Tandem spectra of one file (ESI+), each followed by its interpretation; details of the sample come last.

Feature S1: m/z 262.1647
85.065 -> 86 <C5H9O+>; 86.096 -> 158 <C5H12N+>; 100.076 -> 50 <C5H10NO+>;
114.055 -> 36 <C5H8NO2+>; 128.107 -> 95 <C7H14NO+>; 132.102 -> 205 <C6H14NO2+>;
156.102 -> 43 <C8H14NO2+>; 158.118 -> 51 <C8H16NO2+>; 174.112 -> 161 <C8H16NO3+>;
198.112 -> 207 <C10H16NO3+>; 198.150 -> 36; 202.107 -> 81 <C9H16NO4+>;
202.144 -> 892 <C10H20NO3+>; 216.105 -> 36; 216.124 -> 37 <C10H18NO4+>;
216.159 -> 284 <C11H22NO3+>; 217.135 -> 71; 226.143 -> 107 <C12H20NO3+>;
244.118 -> 186; 244.156 -> 38; 245.128 -> 434;
262.166 -> 1000 <C12H24NO5+ (precursor)>
Interpretation: Ion C12H24NO5+, likely [M+H]+ of C12H23NO5; structure open. Class: Carboxylic acids and derivatives. Retention 485 s.

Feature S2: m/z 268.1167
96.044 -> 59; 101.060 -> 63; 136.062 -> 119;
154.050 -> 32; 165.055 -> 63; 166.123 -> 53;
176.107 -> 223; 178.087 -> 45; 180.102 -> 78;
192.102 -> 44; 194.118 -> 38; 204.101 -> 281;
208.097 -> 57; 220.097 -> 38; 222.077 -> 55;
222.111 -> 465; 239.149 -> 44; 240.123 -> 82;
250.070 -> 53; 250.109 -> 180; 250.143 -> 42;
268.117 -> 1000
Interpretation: Losses from the precursor: CO to 240.123, CH2O2 to 222.111, C2H4O2 to 208.097, CH2O2 + H2O to 204.101. Small ions: 166.123 C10H16NO+, 154.050 C7H8NO3+, 136.062 C5H6N5+, 101.060 C5H9O2+, 96.044 C5H6NO+. Commonly read as 136.062 (protonated adenine), though other structures fit. Retention 505 s.

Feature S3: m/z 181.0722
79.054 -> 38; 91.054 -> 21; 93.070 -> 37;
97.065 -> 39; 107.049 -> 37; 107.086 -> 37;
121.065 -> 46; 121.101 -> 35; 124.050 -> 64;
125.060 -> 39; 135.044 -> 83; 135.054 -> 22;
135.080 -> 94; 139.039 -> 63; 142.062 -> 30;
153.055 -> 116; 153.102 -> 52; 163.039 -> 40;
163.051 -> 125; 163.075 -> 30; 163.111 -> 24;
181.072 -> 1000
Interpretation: Ion formula probably C7H9N4O2+. The call may need more than this one scan. Retention 507 s.

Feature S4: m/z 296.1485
55.054 -> 29 <C4H7+>; 70.065 -> 36 <C4H8N+>; 83.049 -> 21 <C5H7O+>;
86.060 -> 24 <C4H8NO+>; 86.096 -> 117 <C5H12N+>; 87.100 -> 47;
92.080 -> 38; 101.060 -> 92 <C5H9O2+>; 106.017 -> 21;
118.086 -> 32 <C5H12NO2+>; 163.095 -> 21; 178.086 -> 48 <C10H12NO2+>;
196.098 -> 174 <C10H14NO3+>; 196.114 -> 36; 218.081 -> 39 <C12H12NO3+>;
226.155 -> 33; 232.097 -> 29 <C13H14NO3+>; 250.108 -> 61 <C13H16NO4+>;
250.143 -> 61 <C14H20NO3+>; 278.103 -> 89; 278.139 -> 67 <C15H20NO4+>;
296.150 -> 1000 <C15H22NO5+ (precursor)>
Interpretation: Ion formula probably C15H22NO5+. Retention 500 s.

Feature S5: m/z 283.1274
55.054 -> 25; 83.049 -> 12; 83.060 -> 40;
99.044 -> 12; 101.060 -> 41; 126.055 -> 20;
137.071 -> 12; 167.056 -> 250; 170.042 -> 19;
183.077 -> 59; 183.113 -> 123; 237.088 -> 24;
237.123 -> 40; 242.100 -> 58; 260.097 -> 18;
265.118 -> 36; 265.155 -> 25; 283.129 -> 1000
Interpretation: Small ions: 126.055 C6H8NO2+, 101.060 C5H9O2+, 83.060 C4H7N2+, 55.054 C4H7+. Retention 466 s.

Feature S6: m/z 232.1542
55.055 -> 85 <C4H7+>; 82.065 -> 56 <C5H8N+>; 83.049 -> 65 <C5H7O+>;
86.096 -> 469 <C5H12N+>; 101.060 -> 462 <C5H9O2+>; 128.071 -> 236 <C6H10NO2+>;
130.106 -> 44; 132.102 -> 368 <C6H14NO2+>; 139.095 -> 51;
140.071 -> 38; 168.092 -> 88; 168.138 -> 193 <C10H18NO+>;
174.128 -> 36; 185.120 -> 1000; 186.058 -> 38;
186.091 -> 658; 186.149 -> 311 <C10H20NO2+>; 214.086 -> 77;
214.108 -> 58; 214.143 -> 218 <C11H20NO3+>; 215.101 -> 58;
232.154 -> 869 <C11H22NO4+ (precursor)>
Interpretation: Composition C11H22NO4+; not identified further. Class: Carboxylic acids and derivatives. Retention 460 s.

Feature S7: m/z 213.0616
70.065 -> 71 <C4H8N+>; 72.081 -> 109; 82.065 -> 71 <C5H8N+>;
86.096 -> 95; 88.076 -> 156; 113.034 -> 294 <C4H5N2O2+>;
114.018 -> 83 <C4H4NO3+>; 128.046 -> 74 <C4H6N3O2+>; 129.102 -> 204;
129.996 -> 100; 135.092 -> 164; 139.014 -> 94 <C5H3N2O3+>;
140.070 -> 115; 141.074 -> 159; 156.040 -> 1000 <C5H6N3O3+>;
157.024 -> 403 <C5H5N2O4+>; 167.118 -> 92; 177.102 -> 309;
182.020 -> 197 <C6H4N3O4+>; 185.103 -> 109; 195.064 -> 90;
195.113 -> 356
Interpretation: Ion formula probably C7H9N4O4+. Retention 474 s.
Possible structures for C7H8N4O4 [M+H]+ (probability): 1-methyl-3-[(E)-(5-nitrofuran-2-yl)methylideneamino]urea, CNC(=O)NN=Cc1ccc([N+](=O)[O-])o1: 21% | NCC(=O)NN=Cc1ccc([N+](=O)[O-])o1: 3% | not listed: 76%

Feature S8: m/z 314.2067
95.060 -> 10 <C5H7N2+>; 100.076 -> 135 <C5H10NO+>; 101.071 -> 16 <C4H9N2O+>;
110.071 -> 78 <C5H8N3+>; 112.087 -> 25 <C5H10N3+>; 156.077 -> 82 <C6H10N3O2+>;
168.102 -> 21 <C9H14NO2+>; 183.113 -> 11 <C9H15N2O2+>; 196.097 -> 91 <C10H14NO3+>;
214.107 -> 8 <C10H16NO4+>; 225.058 -> 13; 228.133 -> 10;
250.106 -> 27; 253.191 -> 11 <C14H25N2O2+>; 268.117 -> 8;
268.201 -> 156 <C14H26N3O2+>; 270.217 -> 20 <C14H28N3O2+>; 273.085 -> 9;
278.101 -> 11; 296.112 -> 17; 296.153 -> 10;
314.207 -> 1000 <C15H28N3O4+ (precursor)>
Interpretation: Ion C15H28N3O4+, likely [M+H]+ of C15H27N3O4; structure open. Retention 502 s.
Possible structures for C15H27N3O4 [M+H]+ (probability): CCCCCC(O)C(CCO)n1cnc(CC(N)C(=O)O)c1 (in silico): 12% | not listed: 88%

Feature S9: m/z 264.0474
56.050 -> 41 <C3H6N+>; 74.060 -> 59 <C3H8NO+>; 81.033 -> 54 <C5H5O+>;
83.061 -> 47; 101.060 -> 40 <C5H9O2+>; 140.071 -> 41 <C7H10NO2+>;
164.107 -> 106; 174.053 -> 40 <C8H9NNaO2+>; 176.071 -> 48;
202.048 -> 63 <C9H9NNaO3+>; 202.099 -> 54; 204.064 -> 43;
218.082 -> 122; 218.117 -> 54; 220.108 -> 205;
223.064 -> 37; 225.044 -> 51; 246.037 -> 1000 <C10H9NNaO5+>;
246.087 -> 117; 246.110 -> 42; 246.133 -> 43;
264.048 -> 765 <C10H11NNaO6+ (precursor)>
Interpretation: Ion formula probably C10H11NNaO6+. Another ion of the same compound would help confirm this. Retention 473 s.

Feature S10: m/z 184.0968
57.070 -> 19; 67.054 -> 18; 69.070 -> 17;
73.028 -> 17; 85.065 -> 22 <C5H9O+>; 86.096 -> 48 <C5H12N+>;
95.049 -> 89 <C6H7O+>; 112.076 -> 15; 113.060 -> 34 <C6H9O2+>;
124.076 -> 498 <C7H10NO+>; 131.070 -> 25 <C6H11O3+>; 142.086 -> 155 <C7H12NO2+>;
166.086 -> 146 <C9H12NO2+>; 184.097 -> 1000 <C9H14NO3+ (precursor)>
Interpretation: Composition C9H14NO3+; not identified further. A better scan would help confirm this. Retention 467 s.

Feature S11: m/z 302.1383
55.055 -> 19 <C4H7+>; 83.049 -> 11 <C5H7O+>; 84.081 -> 6 <C5H10N+>;
101.060 -> 41 <C5H9O2+>; 102.091 -> 16 <C5H12NO+>; 128.106 -> 11 <C7H14NO+>;
130.087 -> 13 <C6H12NO2+>; 143.988 -> 6; 147.113 -> 14;
198.087 -> 7; 202.086 -> 145 <C12H12NO2+>; 216.101 -> 12 <C13H14NO2+>;
238.107 -> 6 <C12H16NO4+>; 256.173 -> 16; 266.103 -> 9;
270.088 -> 8; 284.090 -> 6; 284.158 -> 14;
302.139 -> 1000 <C17H20NO4+ (precursor)>
Interpretation: Ion formula probably C17H20NO4+. Retention 484 s.
Possible structures for C17H19NO4 [M+H]+ (probability): augustine, COC1CC2N3CCC2(c2cc4c(cc2C3)OCO4)C2OC12: 34% | not listed: 66%

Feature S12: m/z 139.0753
56.942 -> 32; 56.965 -> 49; 61.029 -> 35;
67.054 -> 35; 72.937 -> 52; 79.054 -> 204 <C6H7+>;
83.049 -> 43 <C5H7O+>; 90.948 -> 41; 91.054 -> 130 <C7H7+>;
93.070 -> 1000 <C7H9+>; 95.049 -> 58 <C6H7O+>; 97.065 -> 490 <C6H9O+>;
111.044 -> 112 <C6H7O2+>; 113.963 -> 90; 115.970 -> 36;
121.028 -> 139; 121.065 -> 75 <C8H9O+>; 122.024 -> 112;
122.060 -> 36; 131.974 -> 45; 139.075 -> 206 <C8H11O2+ (precursor)>
Interpretation: Composition C8H11O2+; not identified further. A better scan would help confirm this. Retention 452 s.

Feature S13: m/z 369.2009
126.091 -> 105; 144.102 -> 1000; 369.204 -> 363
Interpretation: Ranked ion formulas (unconfirmed): C18H29N2O6+ (76% of fragment height). If right, neutral C18H28N2O6, [M+H]+. If C18H29N2O6+: main product ions: 144.102 C7H14NO2+, 126.091 C7H12NO+. Retention 506 s.

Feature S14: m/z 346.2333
86.096 -> 1000 <C5H12N+>; 120.065 -> 36; 199.180 -> 842 <C11H23N2O+>;
215.139 -> 146 <C10H19N2O3+>; 227.175 -> 274 <C12H23N2O2+>; 233.149 -> 145 <C10H21N2O4+>;
243.134 -> 32; 328.120 -> 32; 328.223 -> 83 <C16H30N3O4+>
Interpretation: [M+H]+ of C16H31N3O5; a weak lead is Leu-Leu-Thr, CC(C)CC(N)C(=O)NC(CC(C)C)C(=O)NC(C(=O)O)C(C)O or something close to it. Class: Polypeptides. Retention 508 s.

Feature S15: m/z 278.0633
93.070 -> 32; 124.112 -> 200; 141.066 -> 260;
188.070 -> 67; 189.074 -> 183; 213.023 -> 41;
216.063 -> 231 <C10H11NNaO3+>; 232.059 -> 36; 248.052 -> 37;
260.053 -> 1000 <C11H11NNaO5+>; 260.094 -> 78; 278.064 -> 647 <C11H13NNaO6+ (precursor)>
Interpretation: Ion formula probably C11H13NNaO6+. Another ion of the same compound would help confirm this. Retention 495 s.

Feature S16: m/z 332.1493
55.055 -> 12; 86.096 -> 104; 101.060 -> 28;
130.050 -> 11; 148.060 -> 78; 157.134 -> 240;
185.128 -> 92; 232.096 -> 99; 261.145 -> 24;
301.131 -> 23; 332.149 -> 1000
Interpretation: Small ions: 157.134 C8H17N2O+, 148.060 C5H10NO4+, 101.060 C5H9O2+, 86.096 C5H12N+. Commonly read as 86.096 (leucine or isoleucine immonium), though other structures fit. Retention 456 s.

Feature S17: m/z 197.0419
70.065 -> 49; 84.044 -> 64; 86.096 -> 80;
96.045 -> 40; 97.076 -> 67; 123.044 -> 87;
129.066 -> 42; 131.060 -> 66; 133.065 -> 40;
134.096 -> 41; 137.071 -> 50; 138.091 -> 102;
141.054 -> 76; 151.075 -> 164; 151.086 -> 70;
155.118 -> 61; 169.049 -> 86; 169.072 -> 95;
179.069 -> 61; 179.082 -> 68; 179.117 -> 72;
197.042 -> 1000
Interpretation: Small ions: 141.054 C7H9O3+. Retention 458 s.

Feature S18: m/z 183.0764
70.065 -> 136 <C4H8N+>; 72.081 -> 595; 84.044 -> 399 <C4H6NO+>;
109.065 -> 267 <C7H9O+>; 111.055 -> 347 <C5H7N2O+>; 113.964 -> 248;
123.044 -> 248 <C7H7O2+>; 126.091 -> 455; 131.974 -> 186;
137.060 -> 501; 137.071 -> 264 <C7H9N2O+>; 138.091 -> 310;
139.087 -> 1000 <C7H11N2O+>; 140.071 -> 233 <C7H10NO2+>; 147.091 -> 136;
155.081 -> 427 <C7H11N2O2+>; 155.118 -> 140; 165.054 -> 401;
165.067 -> 145 <C8H9N2O2+>; 165.091 -> 151; 165.102 -> 493;
183.077 -> 940 <C8H11N2O3+ (precursor)>
Interpretation: Ion C8H11N2O3+, likely [M+H]+ of C8H10N2O3; structure open. Retention 486 s.

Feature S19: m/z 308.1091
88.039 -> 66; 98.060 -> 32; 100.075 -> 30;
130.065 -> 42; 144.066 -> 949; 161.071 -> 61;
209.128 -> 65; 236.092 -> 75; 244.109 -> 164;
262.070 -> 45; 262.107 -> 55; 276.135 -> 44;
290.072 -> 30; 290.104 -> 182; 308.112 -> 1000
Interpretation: Small ions: 144.066 C6H10NO3+, 88.039 C3H6NO2+. Ranked ion formulas (unconfirmed): C10H18N3O8+ (47% of fragment height). Retention 507 s.

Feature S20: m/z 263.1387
60.081 -> 69 <C3H10N+>; 101.060 -> 36 <C5H9O2+>; 134.060 -> 17 <C8H8NO+>;
142.122 -> 19 <C8H16NO+>; 158.061 -> 15 <C10H8NO+>; 160.076 -> 28 <C10H10NO+>;
160.133 -> 48; 163.032 -> 119; 163.086 -> 20 <C9H11N2O+>;
172.097 -> 41 <C8H14NO3+>; 175.071 -> 14; 176.070 -> 34 <C10H10NO2+>;
194.893 -> 17; 203.070 -> 20 <C12H11O3+>; 204.066 -> 121 <C11H10NO3+>;
222.073 -> 43; 245.093 -> 45; 246.077 -> 55;
263.139 -> 1000 <C14H19N2O3+ (precursor)>
Interpretation: Composition C14H19N2O3+; not identified further. A better scan would help confirm this. Retention 473 s.

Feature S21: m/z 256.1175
70.065 -> 20 <C4H8N+>; 85.065 -> 25 <C5H9O+>; 101.060 -> 37 <C5H9O2+>;
126.055 -> 77 <C6H8NO2+>; 136.076 -> 22 <C8H10NO+>; 138.055 -> 46 <C7H8NO2+>;
156.066 -> 69 <C7H10NO3+>; 164.070 -> 98 <C9H10NO2+>; 167.016 -> 24;
182.081 -> 91 <C9H12NO3+>; 185.092 -> 19; 192.065 -> 476 <C10H10NO3+>;
192.102 -> 71 <C11H14NO2+>; 194.081 -> 20 <C10H12NO3+>; 196.060 -> 32 <C9H10NO4+>;
210.076 -> 81 <C10H12NO4+>; 210.112 -> 116 <C11H16NO3+>; 211.108 -> 42;
226.071 -> 21 <C10H12NO5+>; 238.071 -> 482; 238.104 -> 112;
256.118 -> 1000 <C12H18NO5+ (precursor)>
Interpretation: Ion C12H18NO5+, likely [M+H]+ of C12H17NO5; structure open. Retention 456 s.

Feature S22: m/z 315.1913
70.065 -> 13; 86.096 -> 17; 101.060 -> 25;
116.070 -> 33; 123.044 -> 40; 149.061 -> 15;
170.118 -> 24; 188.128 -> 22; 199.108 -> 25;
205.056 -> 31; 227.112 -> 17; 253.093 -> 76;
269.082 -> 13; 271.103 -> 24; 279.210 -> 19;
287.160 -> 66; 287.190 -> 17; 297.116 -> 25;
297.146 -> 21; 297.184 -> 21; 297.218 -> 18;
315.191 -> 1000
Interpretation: Ion formula probably C15H27N2O5+. A better scan would help confirm this. Retention 492 s.

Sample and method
Organism or sample type: Homo sapiens
Method: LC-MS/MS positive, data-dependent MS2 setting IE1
Material: stool
Treatment: vegan diet
Extract: lyophilized
Study: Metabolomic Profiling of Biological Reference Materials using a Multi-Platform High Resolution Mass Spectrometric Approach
Keywords: Metabolomics, Biofluid
Accession: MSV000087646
